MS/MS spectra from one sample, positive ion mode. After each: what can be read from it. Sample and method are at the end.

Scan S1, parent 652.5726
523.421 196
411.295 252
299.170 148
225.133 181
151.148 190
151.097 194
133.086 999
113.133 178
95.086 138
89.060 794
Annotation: Fragments with one fitting formula: 151.148 C11H19+, 151.097 C6H15O4+, 133.086 C6H13O3+, 113.133 C8H17+, 95.086 C7H11+, 89.060 C4H9O2+. Possible markers: 133.086 (polyethylene glycol unit), 89.060 (polyethylene glycol unit). Elutes at 7.0 min.

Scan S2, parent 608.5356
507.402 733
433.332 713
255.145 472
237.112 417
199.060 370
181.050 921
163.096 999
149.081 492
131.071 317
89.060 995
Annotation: Fragments with one fitting formula: 131.071 C6H11O3+, 89.060 C4H9O2+. Possible markers: 89.060 (polyethylene glycol unit). Elutes at 7.4 min.

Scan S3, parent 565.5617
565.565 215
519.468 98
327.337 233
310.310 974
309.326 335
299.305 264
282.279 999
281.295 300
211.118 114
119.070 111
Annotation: Fragments with one fitting formula: 119.070 C5H11O3+. Elutes at 7.2 min.

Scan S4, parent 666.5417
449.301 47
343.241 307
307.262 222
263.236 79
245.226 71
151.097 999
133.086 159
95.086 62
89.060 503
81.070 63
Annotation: Fragments with one fitting formula: 133.086 C6H13O3+, 95.086 C7H11+, 89.060 C4H9O2+, 81.070 C6H9+. Possible markers: 133.086 (polyethylene glycol unit), 89.060 (polyethylene glycol unit). Elutes at 7.4 min.

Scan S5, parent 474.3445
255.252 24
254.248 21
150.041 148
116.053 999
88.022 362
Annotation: Candidate ion formulas, none certain: C26H52NO2S2+ (94% of fragment height). If right, neutral C26H51NO2S2, [M+H]+. Assuming C26H52NO2S2+: fragment formulas: 150.041 C5H12NS2+, 116.053 C5H10NS+, 88.022 C3H6NS+. Elutes at 7.2 min.

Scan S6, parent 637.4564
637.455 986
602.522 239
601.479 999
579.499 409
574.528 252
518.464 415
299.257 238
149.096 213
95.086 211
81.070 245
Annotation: Neutral losses: HCl to 601.479. Fragments with one fitting formula: 95.086 C7H11+, 81.070 C6H9+. Elutes at 7.3 min.

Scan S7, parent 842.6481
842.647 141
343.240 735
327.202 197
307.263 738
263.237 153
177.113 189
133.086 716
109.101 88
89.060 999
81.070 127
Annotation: Fragments with one fitting formula: 133.086 C6H13O3+, 109.101 C8H13+, 89.060 C4H9O2+, 81.070 C6H9+. Possible markers: 133.086 (polyethylene glycol unit), 89.060 (polyethylene glycol unit). Elutes at 7.1 min.

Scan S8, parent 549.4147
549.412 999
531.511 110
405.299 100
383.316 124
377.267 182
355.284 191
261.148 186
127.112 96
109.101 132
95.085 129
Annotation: Ion formula probably C31H58NaO6+. Elutes at 7.1 min.
Peaks: 95.085: C7H11+; 109.101: C8H13+; 127.112: C8H15O+; 261.148: C16H21O3+; 355.284: C21H39O4+; 377.267: C21H38NaO4+; 383.316: C23H43O4+; 405.299: C23H42NaO4+; 549.412: precursor

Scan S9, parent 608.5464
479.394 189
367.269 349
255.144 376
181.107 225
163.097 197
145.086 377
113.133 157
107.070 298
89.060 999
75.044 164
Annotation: Ion C34H74NO7+, likely [M+NH4]+ of C34H70O7; structure open. Estimated probability 0.88. Elutes at 7.1 min.
Peaks: 75.044: C3H7O2+; 107.070: C4H11O3+; 113.133: C8H17+; 145.086: C7H13O3+; 163.097: C7H15O4+; 181.107: C7H17O5+; 255.144: C10H23O7+; 367.269: C18H39O7+; 479.394: C26H55O7+

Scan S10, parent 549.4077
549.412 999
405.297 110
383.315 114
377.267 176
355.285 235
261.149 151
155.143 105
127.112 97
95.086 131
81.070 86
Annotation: Fragments with one fitting formula: 127.112 C8H15O+, 95.086 C7H11+, 81.070 C6H9+. Candidate ion formulas, none certain: C33H58O4P+ (90% of fragment height). Elutes at 7.0 min.

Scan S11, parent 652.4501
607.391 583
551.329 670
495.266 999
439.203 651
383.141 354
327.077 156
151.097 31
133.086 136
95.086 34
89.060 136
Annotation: Neutral losses: C2H7N to 607.391. Fragments with one fitting formula: 133.086 C6H13O3+, 89.060 C4H9O2+. Elutes at 6.9 min.

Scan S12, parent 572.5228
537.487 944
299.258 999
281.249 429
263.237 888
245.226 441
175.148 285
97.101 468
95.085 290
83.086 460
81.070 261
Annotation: Ion C34H70NO5+, likely [M+NH4]+ of C34H66O5; structure open. A better scan would help confirm this. Estimated probability 0.72. Elutes at 7.1 min.
Peaks: 81.070: C6H9+; 83.086: C6H11+; 95.085: C7H11+; 97.101: C7H13+; 175.148: C13H19+; 245.226: C18H29+; 263.237: C18H31O+; 281.249: C18H33O2+; 299.258: C18H35O3+; 537.487: C34H65O4+

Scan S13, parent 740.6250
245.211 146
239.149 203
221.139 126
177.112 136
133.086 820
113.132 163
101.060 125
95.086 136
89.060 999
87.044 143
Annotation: Fragments with one fitting formula: 133.086 C6H13O3+, 113.132 C8H17+, 101.060 C5H9O2+, 95.086 C7H11+, 89.060 C4H9O2+, 87.044 C4H7O2+. Possible markers: 133.086 (polyethylene glycol unit), 89.060 (polyethylene glycol unit). Elutes at 6.8 min.

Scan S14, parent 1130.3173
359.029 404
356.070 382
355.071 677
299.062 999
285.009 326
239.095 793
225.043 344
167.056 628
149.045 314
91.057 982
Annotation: Likely siloxane background ion. Estimated probability 0.95. Elutes at 6.7 min.

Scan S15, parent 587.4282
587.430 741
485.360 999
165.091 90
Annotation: Ion formula probably C34H60NaO6+. Estimated probability 0.52. Elutes at 7.3 min.
Peaks: 165.091: C10H13O2+; 485.360: C29H50NaO4+; 587.430: precursor

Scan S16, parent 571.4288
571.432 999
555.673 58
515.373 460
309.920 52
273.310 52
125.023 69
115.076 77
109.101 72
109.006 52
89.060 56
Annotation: Fragments with one fitting formula: 115.076 C6H11O2+, 109.101 C8H13+, 89.060 C4H9O2+. Elutes at 7.0 min.

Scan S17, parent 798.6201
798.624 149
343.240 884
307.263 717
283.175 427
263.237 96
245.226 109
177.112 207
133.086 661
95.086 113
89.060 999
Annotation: Fragments with one fitting formula: 133.086 C6H13O3+, 95.086 C7H11+, 89.060 C4H9O2+. Possible markers: 133.086 (polyethylene glycol unit), 89.060 (polyethylene glycol unit). Elutes at 7.1 min.

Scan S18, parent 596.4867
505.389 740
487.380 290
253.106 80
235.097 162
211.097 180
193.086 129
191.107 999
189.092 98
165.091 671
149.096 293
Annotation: Ion C35H66NO6+, likely [M+NH4]+ of C35H62O6; structure open. Estimated probability 0.82. Elutes at 6.7 min.
Structure candidates for C35H62O6 [M+NH4]+, most likely first: 28% CCCCCCCCCCCCCCCCCCOC(=O)CC1OC2OC3(C)CCC4C(C)CCC(C1C)C24OO3; 6% CCCCCCCCCOc1c(O)c(OC(=O)O)c(CCCCC)c(CCCCC)c1OCCCCCCCCC; 66% something else
Peaks: 149.096: C10H13O+; 165.091: C10H13O2+; 189.092: C12H13O2+; 191.107: C12H15O2+; 193.086: C11H13O3+; 211.097: C11H15O4+; 235.097: C13H15O4+; 253.106: C13H17O5+

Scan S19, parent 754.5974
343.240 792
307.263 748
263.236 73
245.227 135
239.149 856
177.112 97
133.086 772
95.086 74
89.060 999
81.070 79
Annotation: Fragments with one fitting formula: 133.086 C6H13O3+, 95.086 C7H11+, 89.060 C4H9O2+, 81.070 C6H9+. Possible markers: 133.086 (polyethylene glycol unit), 89.060 (polyethylene glycol unit). Candidate ion formulas, none certain: C40H85NO9P+ (95% of fragment height). Elutes at 7.2 min.

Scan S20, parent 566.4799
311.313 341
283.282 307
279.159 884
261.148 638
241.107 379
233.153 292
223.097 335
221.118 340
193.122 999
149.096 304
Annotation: Ion formula probably C34H64NO5+. A better scan would help confirm this. Estimated probability 0.64. Elutes at 6.8 min.
Peaks: 149.096: C10H13O+; 193.122: C12H17O2+; 221.118: C13H17O3+; 223.097: C12H15O4+; 233.153: C15H21O2+; 241.107: C12H17O5+; 261.148: C16H21O3+; 279.159: C16H23O4+

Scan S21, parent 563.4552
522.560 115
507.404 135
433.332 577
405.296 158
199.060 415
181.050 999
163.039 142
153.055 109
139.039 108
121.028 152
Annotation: Fragments with one fitting formula: 153.055 C8H9O3+, 139.039 C7H7O3+. Elutes at 7.4 min.

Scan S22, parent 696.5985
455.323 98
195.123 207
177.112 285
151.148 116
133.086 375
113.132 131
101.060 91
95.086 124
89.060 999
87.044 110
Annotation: Ion formula probably C38H82NO9+. Estimated probability 0.59. Elutes at 6.9 min.
Peaks: 87.044: C4H7O2+; 95.086: C7H11+; 101.060: C5H9O2+; 113.132: C8H17+; 151.148: C11H19+; 195.123: C8H19O5+; 455.323: C22H47O9+

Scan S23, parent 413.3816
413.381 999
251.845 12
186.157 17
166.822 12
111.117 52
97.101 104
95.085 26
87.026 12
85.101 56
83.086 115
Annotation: Ion formula probably C26H53OS+. Estimated probability 0.84. Elutes at 7.0 min.
Peaks: 83.086: C6H11+; 85.101: C6H13+; 87.026: C4H7S+; 95.085: C7H11+; 97.101: C7H13+; 111.117: C8H15+; 413.381: precursor

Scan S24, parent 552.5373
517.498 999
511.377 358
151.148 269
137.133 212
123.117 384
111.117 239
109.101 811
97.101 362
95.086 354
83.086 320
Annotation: Ion formula probably C35H70NO3+. Estimated probability 0.61. Elutes at 6.7 min.
Peaks: 83.086: C6H11+; 95.086: C7H11+; 97.101: C7H13+; 109.101: C8H13+; 111.117: C8H15+; 123.117: C9H15+; 137.133: C10H17+; 151.148: C11H19+; 517.498: C35H65O2+

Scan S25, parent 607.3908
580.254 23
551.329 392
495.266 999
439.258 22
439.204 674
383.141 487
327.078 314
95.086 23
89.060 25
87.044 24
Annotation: Ion C38H56O4P+, likely [M+H]+ of C38H55O4P; structure open. Estimated probability 0.86. Elutes at 6.9 min.
Structure candidates for C38H55O4P [M+H]+, most likely first: 16% CC(C)(C)c1ccc(OP(=O)(Oc2ccc(C(C)(C)C)cc2C(C)(C)C)Oc2ccc(C(C)(C)C)cc2C(C)(C)C)cc1 (in silico); 4% (2-tert-butylphenyl) bis(2,4-ditert-butylphenyl) phosphate, CC(C)(C)c1ccc(OP(=O)(Oc2ccccc2C(C)(C)C)Oc2ccc(C(C)(C)C)cc2C(C)(C)C)c(C(C)(C)C)c1; 80% something else
Peaks: 327.078: C18H16O4P+; 383.141: C22H24O4P+; 439.204: C26H32O4P+; 495.266: C30H40O4P+; 551.329: C34H48O4P+

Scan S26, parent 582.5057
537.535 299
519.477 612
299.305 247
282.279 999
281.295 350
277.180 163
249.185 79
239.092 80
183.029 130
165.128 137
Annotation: Fragments with one fitting formula: 165.128 C11H17O+. Elutes at 7.1 min.

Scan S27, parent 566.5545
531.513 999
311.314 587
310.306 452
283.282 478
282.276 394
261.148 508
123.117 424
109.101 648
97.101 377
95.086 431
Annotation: Fragments with one fitting formula: 123.117 C9H15+, 109.101 C8H13+, 97.101 C7H13+, 95.086 C7H11+. Elutes at 7.0 min.

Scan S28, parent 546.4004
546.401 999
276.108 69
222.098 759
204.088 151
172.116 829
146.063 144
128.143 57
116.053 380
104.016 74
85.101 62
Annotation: Candidate ion formulas, none certain: C30H60NO3S2+ (95% of fragment height). If right, neutral C30H59NO3S2, [M+H]+. Assuming C30H60NO3S2+: main product ions: 276.108 C12H22NO2S2+, 222.098 C9H20NOS2+, 204.088 C9H18NS2+, 172.116 C9H18NS+, 146.063 C6H12NOS+, 128.143 C8H18N+, 116.053 C5H10NS+, 104.016 C3H6NOS+, 85.101 C6H13+. Elutes at 7.3 min.

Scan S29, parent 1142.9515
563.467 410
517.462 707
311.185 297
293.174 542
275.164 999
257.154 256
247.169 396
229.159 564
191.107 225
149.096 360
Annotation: Fragments with one fitting formula: 149.096 C10H13O+. Elutes at 7.2 min.

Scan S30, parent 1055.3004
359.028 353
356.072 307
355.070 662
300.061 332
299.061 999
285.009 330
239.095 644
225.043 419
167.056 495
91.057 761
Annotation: Likely siloxane background ion. Estimated probability 0.95. Elutes at 7.3 min.

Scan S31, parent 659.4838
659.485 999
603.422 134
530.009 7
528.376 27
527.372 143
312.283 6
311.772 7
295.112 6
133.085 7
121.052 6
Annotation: Neutral losses: C4H8 to 603.422. Candidate ion formulas, none certain: C35H67N2O9+ (88% of fragment height). Elutes at 7.1 min.

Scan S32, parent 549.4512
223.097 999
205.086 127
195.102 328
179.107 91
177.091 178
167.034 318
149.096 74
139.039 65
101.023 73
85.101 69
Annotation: Ion formula probably C34H61O5+. Another ion of the same compound would help confirm this. Estimated probability 0.64. Elutes at 6.9 min.
Peaks: 85.101: C6H13+; 101.023: C4H5O3+; 139.039: C7H7O3+; 149.096: C10H13O+; 167.034: C8H7O4+; 177.091: C11H13O2+; 179.107: C11H15O2+; 195.102: C11H15O3+; 205.086: C12H13O3+; 223.097: C12H15O4+

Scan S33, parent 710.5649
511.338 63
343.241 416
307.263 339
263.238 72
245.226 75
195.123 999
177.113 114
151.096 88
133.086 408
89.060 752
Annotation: Fragments with one fitting formula: 133.086 C6H13O3+, 89.060 C4H9O2+. Possible markers: 133.086 (polyethylene glycol unit), 89.060 (polyethylene glycol unit). Elutes at 7.3 min.

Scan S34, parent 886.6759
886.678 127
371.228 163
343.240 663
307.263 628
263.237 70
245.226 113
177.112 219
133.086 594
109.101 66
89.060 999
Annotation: Fragments with one fitting formula: 133.086 C6H13O3+, 109.101 C8H13+, 89.060 C4H9O2+. Possible markers: 133.086 (polyethylene glycol unit), 89.060 (polyethylene glycol unit). Elutes at 7.0 min.

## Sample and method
Sample origin: Amycolatopsis
Instrument: Q-Exactive
Preparation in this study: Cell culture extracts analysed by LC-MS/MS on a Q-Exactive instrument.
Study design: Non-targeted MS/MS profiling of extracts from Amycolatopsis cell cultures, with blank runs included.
Sample metadata: material: cell culture extract; method: Q-Exactive LC-MS/MS
Dataset: Amycolatopsis Extracts
Repository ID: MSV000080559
